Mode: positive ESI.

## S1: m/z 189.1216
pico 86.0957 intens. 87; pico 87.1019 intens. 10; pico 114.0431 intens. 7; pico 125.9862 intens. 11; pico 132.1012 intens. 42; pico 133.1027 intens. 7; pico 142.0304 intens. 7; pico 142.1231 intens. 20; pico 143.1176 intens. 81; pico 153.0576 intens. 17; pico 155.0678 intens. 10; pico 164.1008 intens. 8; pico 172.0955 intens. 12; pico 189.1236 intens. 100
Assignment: C8H17N2O3+; most likely C8H16N2O3 as [M+H]+. No structure assigned. Likely class: Carboxylic acids and derivatives. A better scan would help confirm this. (p = 0.93). Eluted at 1.0 min.
Chance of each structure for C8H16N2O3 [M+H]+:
- Gly-Leu, CC(C)CC(NC(=O)CN)C(=O)O, p=24%
- Gly-Ile, CCC(C)C(NC(=O)CN)C(=O)O, p=24%
- 2-[(2-aminoacetyl)amino]-3,3-dimethylbutanoic acid, CC(C)(C)C(NC(=O)CN)C(=O)O, p=3%
- none of these, p=49%
Annotated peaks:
- 189.1236 precursor
- 172.0955 C8H14NO3+ loss of NH3
- 143.1176 C7H15N2O+ loss of CH2O2
- 132.1012 C6H14NO2+ loss of C2H3NO
- 86.0957 C5H12N+

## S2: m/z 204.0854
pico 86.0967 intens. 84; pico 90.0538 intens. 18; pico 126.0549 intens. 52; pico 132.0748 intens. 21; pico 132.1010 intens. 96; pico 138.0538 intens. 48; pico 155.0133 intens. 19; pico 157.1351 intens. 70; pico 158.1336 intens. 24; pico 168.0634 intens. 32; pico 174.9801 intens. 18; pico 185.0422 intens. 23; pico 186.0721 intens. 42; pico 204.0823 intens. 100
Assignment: Mass differences fit 2 H2O to 168.0634. Small ions: 90.0538 C3H8NO2+, 86.0967 C5H12N+. No formula scored well. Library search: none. Eluted at 1.0 min.

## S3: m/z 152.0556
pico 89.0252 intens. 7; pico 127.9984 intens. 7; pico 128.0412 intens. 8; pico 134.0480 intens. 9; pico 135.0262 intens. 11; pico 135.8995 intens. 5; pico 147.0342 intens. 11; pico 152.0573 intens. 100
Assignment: Composition C5H6N5O+; not identified further. A better scan would help confirm this. Eluted at 1.0 min.

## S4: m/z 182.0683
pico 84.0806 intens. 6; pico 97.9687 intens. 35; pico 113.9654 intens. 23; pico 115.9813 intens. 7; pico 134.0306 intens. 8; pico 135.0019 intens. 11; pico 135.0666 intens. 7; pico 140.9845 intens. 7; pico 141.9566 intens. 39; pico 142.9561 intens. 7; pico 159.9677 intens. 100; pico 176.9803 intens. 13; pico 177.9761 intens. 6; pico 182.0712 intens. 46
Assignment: No formula scored well. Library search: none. Eluted at 1.0 min.

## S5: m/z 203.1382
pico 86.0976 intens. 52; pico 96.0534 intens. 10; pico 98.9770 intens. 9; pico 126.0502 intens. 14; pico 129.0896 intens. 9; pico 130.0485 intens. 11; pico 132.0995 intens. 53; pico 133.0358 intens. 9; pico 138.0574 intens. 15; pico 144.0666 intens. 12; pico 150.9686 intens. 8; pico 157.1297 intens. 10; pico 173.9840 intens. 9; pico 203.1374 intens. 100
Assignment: C9H19N2O3+; most likely C9H18N2O3 as [M+H]+. No structure assigned. Eluted at 1.0 min.

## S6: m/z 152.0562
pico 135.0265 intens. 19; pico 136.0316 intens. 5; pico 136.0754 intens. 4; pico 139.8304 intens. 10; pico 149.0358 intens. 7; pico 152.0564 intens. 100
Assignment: Tentative composition C5H6N5O+. Eluted at 1.0 min.

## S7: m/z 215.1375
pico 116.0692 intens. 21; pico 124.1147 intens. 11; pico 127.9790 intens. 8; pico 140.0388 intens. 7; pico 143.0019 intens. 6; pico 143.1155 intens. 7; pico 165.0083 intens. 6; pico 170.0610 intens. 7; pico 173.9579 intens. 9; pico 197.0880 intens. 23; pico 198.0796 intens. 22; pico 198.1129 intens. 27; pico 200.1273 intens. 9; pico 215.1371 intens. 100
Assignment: Tentative composition C10H19N2O3+. A better scan would help confirm this. Eluted at 1.1 min.

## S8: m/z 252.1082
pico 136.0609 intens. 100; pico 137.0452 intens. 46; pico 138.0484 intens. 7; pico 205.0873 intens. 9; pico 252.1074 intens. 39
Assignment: Tentatively Deoxyadenosine, Nc1ncnc2c1ncn2C1CC(O)C(CO)O1 (C10H13N5O3, [M+H]+). (p = 0.57). Eluted at 1.1 min.
Chance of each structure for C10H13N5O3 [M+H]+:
- Deoxyadenosine, Nc1ncnc2c1ncn2C1CC(O)C(CO)O1, p=57%
- 5'-deoxyadenosine, CC1OC(n2cnc3c(N)ncnc32)C(O)C1O, p=4%
- cordycepin, Nc1ncnc2c1ncn2C1OC(CO)CC1O, p=4%
- none of these, p=35%
Annotated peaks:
- 252.1074 precursor
- 137.0452 C5H5N4O+
- 136.0609 C5H6N5+

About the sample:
Organism: Mus musculus
Mass spectrometer: maXis
Preparation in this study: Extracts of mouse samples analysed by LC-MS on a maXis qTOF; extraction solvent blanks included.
Genotype: IgHEL transgenic
Model: STAM
Title: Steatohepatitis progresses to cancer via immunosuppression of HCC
